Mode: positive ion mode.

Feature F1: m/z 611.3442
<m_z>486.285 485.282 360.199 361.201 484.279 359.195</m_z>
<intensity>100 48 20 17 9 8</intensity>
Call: C33H47N4O7+; most likely C33H46N4O7 as [M+H]+. No structure assigned. This scan alone may not settle the call. Retention 6.7 min.
Peak formulas, by exact mass: m/z 486.285 C31H38N2O3+• | m/z 484.279 C27H38N3O5+ | m/z 361.201 C22H25N4O+ | m/z 360.199 C15H28N4O6+• | m/z 359.195 C20H27N2O4+

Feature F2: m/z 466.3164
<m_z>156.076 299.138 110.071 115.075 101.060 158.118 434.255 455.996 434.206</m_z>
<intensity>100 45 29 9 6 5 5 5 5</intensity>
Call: Tentative composition C26H44NO6+. This scan alone may not settle the call. Retention 6.8 min.

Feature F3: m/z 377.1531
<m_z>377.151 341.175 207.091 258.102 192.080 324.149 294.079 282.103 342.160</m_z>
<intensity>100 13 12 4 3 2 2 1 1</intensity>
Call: Tentative composition C22H22ClN4+. Retention 6.9 min.
Peak formulas, by exact mass: m/z 377.151 precursor | m/z 341.175 C22H21N4+ loss of HCl | m/z 294.079 C17H13ClN3+ loss of C5H9N | m/z 282.103 C18H17ClN+ loss of C4H5N3 | m/z 258.102 C17H12N3+ | m/z 207.091 C14H11N2+ | m/z 192.080 C14H10N+

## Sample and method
Source given for the study: environmental samples
Instrument: LTQ Orbitrap Elite
Site: Tijuana River
Method: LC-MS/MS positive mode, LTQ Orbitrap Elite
Setting: river water (Tijuana River)
Latitude and longitude as deposited: 32.55 N, 117.08 W
Material: seawater or river water
Extract: PPL solid-phase extraction
Title: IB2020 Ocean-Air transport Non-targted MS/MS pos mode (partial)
